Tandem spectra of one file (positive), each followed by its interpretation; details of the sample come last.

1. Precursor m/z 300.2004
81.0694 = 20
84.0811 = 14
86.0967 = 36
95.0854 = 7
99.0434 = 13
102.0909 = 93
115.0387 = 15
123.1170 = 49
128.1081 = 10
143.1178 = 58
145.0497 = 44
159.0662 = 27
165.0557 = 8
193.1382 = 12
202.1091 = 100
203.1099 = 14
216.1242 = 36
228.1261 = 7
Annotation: Fragments with one fitting formula: 128.1081 C7H14NO+, 123.1170 C9H15+, 95.0854 C7H11+, 86.0967 C5H12N+, 84.0811 C5H10N+, 81.0694 C6H9+. Commonly read as 86.0967 (leucine or isoleucine immonium), though other structures fit. tR 178 s.

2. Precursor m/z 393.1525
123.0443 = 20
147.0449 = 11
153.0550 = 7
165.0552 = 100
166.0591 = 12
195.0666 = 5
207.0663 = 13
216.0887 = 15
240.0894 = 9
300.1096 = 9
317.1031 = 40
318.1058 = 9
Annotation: [M+H]+ of C16H20N6O6; best candidate, uncertain: COC(=O)NC(C(=O)OC)C(O)Cc1c(C)nc2n(C)c3nc[nH]c3c(=O)n12. This scan alone may not settle the call. tR 166 s.
Possible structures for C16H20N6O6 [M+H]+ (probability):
- COC(=O)NC(C(=O)OC)C(O)Cc1c(C)nc2n(C)c3nc[nH]c3c(=O)n12 (0.58)
- other (0.42)
Peak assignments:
- 123.0443 C7H7O2+
- 147.0449 C9H7O2+
- 153.0550 C8H9O3+
- 165.0552 C9H9O3+
- 216.0887 C10H10N5O+
- 240.0894 C12H10N5O+
- 300.1096 C14H14N5O3+ loss of C2H7NO3
- 317.1031 C15H15N3O5+•

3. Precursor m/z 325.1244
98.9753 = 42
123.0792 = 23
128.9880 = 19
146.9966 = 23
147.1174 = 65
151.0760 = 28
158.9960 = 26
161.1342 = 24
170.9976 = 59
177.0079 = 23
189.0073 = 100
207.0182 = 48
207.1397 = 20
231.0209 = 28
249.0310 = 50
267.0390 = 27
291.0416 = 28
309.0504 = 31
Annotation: Reads as metal adduct ion. tR 170 s.

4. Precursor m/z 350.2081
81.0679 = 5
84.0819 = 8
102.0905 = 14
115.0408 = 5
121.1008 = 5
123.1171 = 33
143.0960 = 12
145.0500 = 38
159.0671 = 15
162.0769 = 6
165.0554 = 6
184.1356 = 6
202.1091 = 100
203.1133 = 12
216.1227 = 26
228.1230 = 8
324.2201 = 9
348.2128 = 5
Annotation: C18H28N3O4+; most likely C18H27N3O4 as [M+H]+. No structure assigned. This scan alone may not settle the call. tR 191 s.
Peak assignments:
- 84.0819 C5H10N+
- 121.1008 C9H13+
- 123.1171 C9H15+
- 145.0500 C6H9O4+
- 162.0769 C6H12NO4+
- 165.0554 C9H9O3+
- 202.1091 C9H16NO4+
- 216.1227 C10H18NO4+
- 228.1230 C11H18NO4+

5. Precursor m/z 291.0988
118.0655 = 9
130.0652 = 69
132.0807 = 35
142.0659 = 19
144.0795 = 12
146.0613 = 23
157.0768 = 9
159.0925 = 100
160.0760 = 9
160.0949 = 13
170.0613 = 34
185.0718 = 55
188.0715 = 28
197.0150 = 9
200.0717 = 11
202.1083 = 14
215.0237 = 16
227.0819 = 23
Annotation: [M+H]+ of C14H14N2O5; best candidate, uncertain: Malonyltryptophan, O=C(O)CC(=O)NC(Cc1c[nH]c2ccccc12)C(=O)O. Likely class: Carboxylic acids and derivatives. tR 189 s.
Possible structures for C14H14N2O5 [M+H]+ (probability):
- Malonyltryptophan, O=C(O)CC(=O)NC(Cc1c[nH]c2ccccc12)C(=O)O (0.65)
- other (0.35)
Peak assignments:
- 118.0655 C8H8N+
- 130.0652 C9H8N+
- 132.0807 C9H10N+
- 142.0659 C10H8N+
- 146.0613 C9H8NO+
- 157.0768 C10H9N2+
- 159.0925 C10H11N2+
- 160.0760 C10H10NO+
- 170.0613 C11H8NO+
- 185.0718 C11H9N2O+
- 188.0715 C11H10NO2+
- 200.0717 C12H10NO2+ loss of C2H5NO3
- 227.0819 C13H11N2O2+ loss of CH2O2 + H2O

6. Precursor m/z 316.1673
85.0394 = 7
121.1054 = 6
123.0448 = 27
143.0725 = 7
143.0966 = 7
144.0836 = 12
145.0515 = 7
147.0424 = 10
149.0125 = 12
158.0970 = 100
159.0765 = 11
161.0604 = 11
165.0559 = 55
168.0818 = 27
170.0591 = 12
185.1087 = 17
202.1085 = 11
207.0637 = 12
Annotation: C17H22N3O3+; most likely C17H21N3O3 as [M+H]+. No structure assigned. tR 199 s.
Peak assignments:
- 85.0394 C3H5N2O+
- 123.0448 C7H7O2+
- 147.0424 C7H5N3O+•
- 158.0970 C11H12N+
- 159.0765 C6H11N2O3+
- 161.0604 C10H9O2+
- 165.0559 C9H9O3+
- 168.0818 C12H10N+
- 185.1087 C12H13N2+
- 207.0637 C9H9N3O3+•

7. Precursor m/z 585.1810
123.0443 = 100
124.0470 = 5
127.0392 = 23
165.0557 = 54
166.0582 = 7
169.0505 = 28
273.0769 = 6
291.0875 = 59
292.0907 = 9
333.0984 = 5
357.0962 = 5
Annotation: Tentatively 3-hydroxyphloretin 2'-O-xylosylglucoside, O=C(CCc1ccc(O)c(O)c1)c1c(O)cc(O)cc1OC1OC(COC2OCC(O)C(O)C2O)C(O)C(O)C1O or a related isomer (C26H32O15, [M+H]+). tR 194 s.
Peak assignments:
- 123.0443 C7H7O2+
- 127.0392 C6H7O3+
- 165.0557 C9H9O3+
- 169.0505 C8H9O4+
- 273.0769 C15H13O5+
- 291.0875 C15H15O6+
- 333.0984 C17H17O7+
- 357.0962 C19H17O7+

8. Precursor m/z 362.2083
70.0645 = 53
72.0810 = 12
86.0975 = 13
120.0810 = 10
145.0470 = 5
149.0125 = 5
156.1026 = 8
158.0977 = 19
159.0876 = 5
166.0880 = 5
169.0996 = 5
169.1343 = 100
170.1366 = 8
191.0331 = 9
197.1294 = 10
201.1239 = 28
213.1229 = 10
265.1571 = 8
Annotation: Tentatively Pro-Val-Phe, CC(C)C(NC(=O)C1CCCN1)C(=O)NC(Cc1ccccc1)C(=O)O or a related isomer (C19H27N3O4, [M+H]+). tR 178 s.
Possible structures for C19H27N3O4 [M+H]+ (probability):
- Pro-Val-Phe, CC(C)C(NC(=O)C1CCCN1)C(=O)NC(Cc1ccccc1)C(=O)O (0.53)
- other (0.47)
Peak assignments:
- 70.0645 C4H8N+
- 72.0810 C4H10N+
- 86.0975 C5H12N+
- 120.0810 C8H10N+
- 156.1026 C8H14NO2+
- 158.0977 C11H12N+
- 169.1343 C9H17N2O+
- 197.1294 C10H17N2O2+
- 201.1239 C9H17N2O3+
- 213.1229 C10H17N2O3+

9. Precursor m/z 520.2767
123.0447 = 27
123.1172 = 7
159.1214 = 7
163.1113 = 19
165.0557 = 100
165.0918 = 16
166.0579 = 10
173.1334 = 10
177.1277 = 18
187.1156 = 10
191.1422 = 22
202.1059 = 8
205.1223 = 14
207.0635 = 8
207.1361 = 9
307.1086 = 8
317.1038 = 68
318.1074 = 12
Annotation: Tentative composition C24H42NO11+. This ion alone may not settle the call. tR 198 s.
Peak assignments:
- 123.0447 C7H7O2+
- 123.1172 C9H15+
- 163.1113 C11H15O+
- 165.0557 C9H9O3+
- 165.0918 C10H13O2+
- 173.1334 C13H17+
- 177.1277 C12H17O+
- 205.1223 C13H17O2+

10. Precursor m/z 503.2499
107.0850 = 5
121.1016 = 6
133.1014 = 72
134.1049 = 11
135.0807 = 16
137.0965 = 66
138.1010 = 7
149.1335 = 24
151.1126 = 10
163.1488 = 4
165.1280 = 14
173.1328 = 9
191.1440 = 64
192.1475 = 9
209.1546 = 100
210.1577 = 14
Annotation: Tentatively CC1=C(C=CC(C)OC2OC(COC3OCC(O)C(O)C3O)C(O)C(O)C2O)C(C)(C)CC(=O)C1 or a related isomer (C24H38O11, [M+H]+). tR 204 s.
Possible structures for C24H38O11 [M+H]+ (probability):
- CC1=C(C=CC(C)OC2OC(COC3OCC(O)C(O)C3O)C(O)C(O)C2O)C(C)(C)CC(=O)C1 (0.25)
- CC1=CC(=O)CC(C)(C)C1C=CC(C)OC1OC(COC2OC(CO)C(O)C2O)C(O)C(O)C1O (0.07)
- CC1=C(C=CC(C)OC2OC(CO)C(O)C(O)C2OC2OCC(O)(CO)C2O)C(C)(C)CC(=O)C1 (0.05)
- 3-Oxo-alpha-ionol 9-[apiosyl-(1->6)-glucoside], CC1=CC(=O)CC(C)(C)C1C=CC(C)OC1OC(COC2OCC(O)(CO)C2O)C(O)C(O)C1O (0.03)
- other (0.60)
Peak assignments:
- 107.0850 C8H11+
- 121.1016 C9H13+
- 133.1014 C10H13+
- 135.0807 C9H11O+
- 137.0965 C9H13O+
- 149.1335 C11H17+
- 151.1126 C10H15O+
- 163.1488 C12H19+
- 165.1280 C11H17O+
- 173.1328 C13H17+
- 191.1440 C13H19O+
- 209.1546 C13H21O2+

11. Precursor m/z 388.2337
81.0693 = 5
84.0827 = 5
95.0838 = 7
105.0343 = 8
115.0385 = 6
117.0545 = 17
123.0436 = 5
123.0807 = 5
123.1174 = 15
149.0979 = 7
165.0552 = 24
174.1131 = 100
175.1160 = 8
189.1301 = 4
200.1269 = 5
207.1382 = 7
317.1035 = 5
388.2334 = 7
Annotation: Fragments with one fitting formula: 123.1174 C9H15+, 117.0545 C5H9O3+, 115.0385 C5H7O3+, 81.0693 C6H9+. tR 167 s.

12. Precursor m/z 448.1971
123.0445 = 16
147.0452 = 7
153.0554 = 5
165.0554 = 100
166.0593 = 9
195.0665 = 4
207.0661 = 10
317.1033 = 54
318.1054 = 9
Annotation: Tentative composition C23H30NO8+. tR 183 s.
Peak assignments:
- 123.0445 C7H7O2+
- 147.0452 C9H7O2+
- 153.0554 C8H9O3+
- 165.0554 C9H9O3+
- 195.0665 C10H11O4+
- 207.0661 C11H11O4+
- 317.1033 C17H17O6+

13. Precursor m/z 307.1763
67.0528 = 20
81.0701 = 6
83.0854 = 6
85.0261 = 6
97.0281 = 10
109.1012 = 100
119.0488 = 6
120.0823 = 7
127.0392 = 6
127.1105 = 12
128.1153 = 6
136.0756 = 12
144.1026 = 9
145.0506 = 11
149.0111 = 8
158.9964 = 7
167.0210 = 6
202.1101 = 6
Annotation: Composition C14H27O7+; not identified further. This scan alone may not settle the call. tR 172 s.
Peak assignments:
- 81.0701 C6H9+
- 83.0854 C6H11+
- 97.0281 C5H5O2+
- 109.1012 C8H13+
- 119.0488 C8H7O+
- 127.0392 C6H7O3+
- 145.0506 C6H9O4+

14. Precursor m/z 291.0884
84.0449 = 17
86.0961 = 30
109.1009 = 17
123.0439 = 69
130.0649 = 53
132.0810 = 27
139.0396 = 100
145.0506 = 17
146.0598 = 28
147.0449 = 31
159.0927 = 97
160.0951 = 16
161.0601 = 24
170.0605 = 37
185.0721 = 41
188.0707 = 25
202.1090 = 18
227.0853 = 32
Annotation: Fragments with one fitting formula: 139.0396 C7H7O3+, 132.0810 C9H10N+, 130.0649 C9H8N+, 109.1009 C8H13+, 86.0961 C5H12N+, 84.0449 C4H6NO+. Commonly read as 130.0649 (indole methylene), 84.0449 (glutamate or glutamine fragment), though other structures fit. tR 184 s.

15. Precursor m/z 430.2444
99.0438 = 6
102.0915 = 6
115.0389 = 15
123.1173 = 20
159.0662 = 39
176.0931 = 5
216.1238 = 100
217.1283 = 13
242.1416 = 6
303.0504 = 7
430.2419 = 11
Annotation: Likely COC(=O)CCC(=O)OCCN1C(C)(C)CC(OC(=O)CCC(=O)OC)CC1(C)C (C21H35NO8, [M+H]+). Likely class: Carboxylic acids and derivatives. tR 204 s.
Possible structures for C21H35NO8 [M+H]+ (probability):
- COC(=O)CCC(=O)OCCN1C(C)(C)CC(OC(=O)CCC(=O)OC)CC1(C)C (0.78)
- other (0.22)
Peak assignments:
- 99.0438 C5H7O2+
- 102.0915 C5H12NO+
- 115.0389 C5H7O3+ (piece *C(=O)CCC(=O)OC)
- 123.1173 C9H15+
- 159.0662 C7H11O4+ (piece *CCOC(=O)CCC(=O)OC)
- 176.0931 C7H14NO4+
- 216.1238 C10H18NO4+
- 430.2419 C21H36NO8+ (precursor)

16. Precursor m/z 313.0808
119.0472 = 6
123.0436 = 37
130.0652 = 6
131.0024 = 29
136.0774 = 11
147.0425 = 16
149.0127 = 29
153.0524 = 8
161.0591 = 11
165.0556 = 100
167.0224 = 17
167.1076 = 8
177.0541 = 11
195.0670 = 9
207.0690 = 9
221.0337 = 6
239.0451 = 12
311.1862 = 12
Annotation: Tentative composition C14H14N2NaO5+. This ion alone may not settle the call. tR 188 s.
Peak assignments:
- 119.0472 C6H8NaO+
- 123.0436 C7H7O2+
- 130.0652 C9H8N+
- 147.0425 C7H8NaO2+
- 153.0524 C6H10NaO3+
- 161.0591 C10H9O2+
- 165.0556 C9H9O3+
- 177.0541 C10H9O3+
- 221.0337 C11H6N2NaO2+ loss of C3H8O3
- 239.0451 C13H7N2O3+ loss of CH7NaO2

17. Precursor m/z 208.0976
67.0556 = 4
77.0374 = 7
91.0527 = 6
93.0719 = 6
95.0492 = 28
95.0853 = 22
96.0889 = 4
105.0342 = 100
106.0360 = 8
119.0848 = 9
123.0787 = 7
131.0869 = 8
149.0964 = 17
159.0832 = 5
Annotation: Tentative composition C11H14NO3+. This spectrum alone may not be enough to confirm it. tR 168 s.
Peak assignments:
- 95.0492 C6H7O+
- 95.0853 C7H11+
- 105.0342 C7H5O+
- 149.0964 C10H13O+ loss of CHNO2

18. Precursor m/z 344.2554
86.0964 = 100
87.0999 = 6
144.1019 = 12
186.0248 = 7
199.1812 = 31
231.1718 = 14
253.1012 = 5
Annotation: Tentatively Leu-Ile-Val, CCC(C)C(NC(=O)C(N)CC(C)C)C(=O)NC(C(=O)O)C(C)C or a related isomer (C17H33N3O4, [M+H]+). tR 180 s.
Possible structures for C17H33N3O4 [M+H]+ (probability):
- Ile-Ile-Val, CCC(C)C(N)C(=O)NC(C(=O)NC(C(=O)O)C(C)C)C(C)CC (0.18)
- Leu-Ile-Val, CCC(C)C(NC(=O)C(N)CC(C)C)C(=O)NC(C(=O)O)C(C)C (0.07)
- Ile-Leu-Val, CCC(C)C(N)C(=O)NC(CC(C)C)C(=O)NC(C(=O)O)C(C)C (0.07)
- Leu-Leu-Val, CC(C)CC(N)C(=O)NC(CC(C)C)C(=O)NC(C(=O)O)C(C)C (0.05)
- other (0.63)
Peak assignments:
- 86.0964 C5H12N+
- 144.1019 C7H14NO2+
- 199.1812 C11H23N2O+
- 231.1718 C11H23N2O3+

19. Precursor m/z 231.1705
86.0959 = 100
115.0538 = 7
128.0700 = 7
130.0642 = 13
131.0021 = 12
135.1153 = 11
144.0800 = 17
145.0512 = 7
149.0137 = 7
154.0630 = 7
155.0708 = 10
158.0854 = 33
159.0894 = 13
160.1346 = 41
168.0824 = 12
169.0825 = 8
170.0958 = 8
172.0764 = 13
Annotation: Tentative composition C11H23N2O3+. This scan alone may not settle the call. tR 182 s.

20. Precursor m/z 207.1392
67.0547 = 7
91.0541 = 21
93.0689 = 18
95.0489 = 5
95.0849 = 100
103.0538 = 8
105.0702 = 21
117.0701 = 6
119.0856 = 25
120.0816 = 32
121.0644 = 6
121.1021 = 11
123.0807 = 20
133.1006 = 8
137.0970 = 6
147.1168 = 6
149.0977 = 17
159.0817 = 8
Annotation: Fragments with one fitting formula: 147.1168 C11H15+, 137.0970 C9H13O+, 121.1021 C9H13+, 119.0856 C9H11+, 117.0701 C9H9+, 105.0702 C8H9+, 103.0538 C8H7+, 95.0849 C7H11+, 91.0541 C7H7+, 67.0547 C5H7+. Commonly read as 91.0541 (benzyl or tropylium), though other structures fit. tR 178 s.

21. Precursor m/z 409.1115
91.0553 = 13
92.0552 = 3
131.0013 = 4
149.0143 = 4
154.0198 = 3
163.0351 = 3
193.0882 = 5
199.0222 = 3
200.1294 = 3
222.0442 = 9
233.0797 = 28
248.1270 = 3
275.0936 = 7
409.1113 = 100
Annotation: C17H22NaO10+; most likely C17H22O10 as [M+Na]+. No structure assigned. tR 175 s.
Peak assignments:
- 91.0553 C7H7+
- 199.0222 C6H8NaO6+
- 233.0797 C11H14NaO4+
- 275.0936 C15H15O5+
- 409.1113 C17H22NaO10+ (precursor)

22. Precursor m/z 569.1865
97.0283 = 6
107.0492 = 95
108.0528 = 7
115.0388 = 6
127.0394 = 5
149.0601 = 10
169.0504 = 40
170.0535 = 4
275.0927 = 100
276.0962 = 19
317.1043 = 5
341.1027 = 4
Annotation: C26H33O14+; most likely C26H32O14 as [M+H]+. No structure assigned. Likely class: Flavonoids. tR 207 s.
Possible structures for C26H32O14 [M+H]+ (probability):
- O=C(CCc1ccc(O)cc1)c1c(O)cc(O)cc1OC1OC(COC2OCC(O)C(O)C2O)C(O)C(O)C1O (0.30)
- Phloretin xylosyl-galactoside, O=C(CCc1ccc(O)cc1)c1c(O)cc(O)cc1OC1OC(CO)C(O)C(O)C1OC1OC(CO)C(O)C1O (0.04)
- other (0.66)
Peak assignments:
- 97.0283 C5H5O2+
- 107.0492 C7H7O+
- 115.0388 C5H7O3+
- 127.0394 C6H7O3+
- 149.0601 C9H9O2+
- 169.0504 C8H9O4+
- 275.0927 C15H15O5+
- 317.1043 C17H17O6+
- 341.1027 C19H17O6+

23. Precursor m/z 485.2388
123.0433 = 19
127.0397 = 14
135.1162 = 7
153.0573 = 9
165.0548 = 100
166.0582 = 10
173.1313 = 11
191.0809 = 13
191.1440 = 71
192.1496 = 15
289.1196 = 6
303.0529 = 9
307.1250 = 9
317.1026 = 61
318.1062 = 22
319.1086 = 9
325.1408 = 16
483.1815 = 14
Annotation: Composition C24H37O10+; not identified further. This scan alone may not settle the call. tR 198 s.
Peak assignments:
- 127.0397 C6H7O3+
- 135.1162 C10H15+
- 165.0548 C9H9O3+
- 191.1440 C13H19O+

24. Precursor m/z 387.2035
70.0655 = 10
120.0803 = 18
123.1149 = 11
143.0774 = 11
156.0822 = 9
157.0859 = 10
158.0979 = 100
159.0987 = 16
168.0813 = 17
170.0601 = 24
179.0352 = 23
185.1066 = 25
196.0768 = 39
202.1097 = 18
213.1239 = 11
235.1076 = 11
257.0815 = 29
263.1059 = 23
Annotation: Fragments with one fitting formula: 120.0803 C8H10N+, 70.0655 C4H8N+. Commonly read as 120.0803 (phenylalanine immonium), though other structures fit. tR 202 s.

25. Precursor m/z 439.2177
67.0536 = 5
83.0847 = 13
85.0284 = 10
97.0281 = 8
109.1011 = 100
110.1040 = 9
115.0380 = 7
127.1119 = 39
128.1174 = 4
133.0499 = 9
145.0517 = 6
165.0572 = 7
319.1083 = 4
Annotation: C19H35O11+; most likely C19H34O11 as [M+H]+. No structure assigned. tR 174 s.
Peak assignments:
- 67.0536 C5H7+
- 83.0847 C6H11+
- 85.0284 C4H5O2+
- 97.0281 C5H5O2+
- 109.1011 C8H13+
- 127.1119 C8H15O+
- 133.0499 C5H9O4+

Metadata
Source given for the study: food metagenome
Acquired on: maXis
This injection: method: C18 reverse phase, positive ESI, maXis Impact HD; material: particulate matter from fermenting juice; extract: methanol; time: day 90 of fermentation; strain: apple variety Granny; latitude and longitude as deposited: 33.09 N, 116.64 W
Data set: GFOP - Food - Plate1-26;28
MassIVE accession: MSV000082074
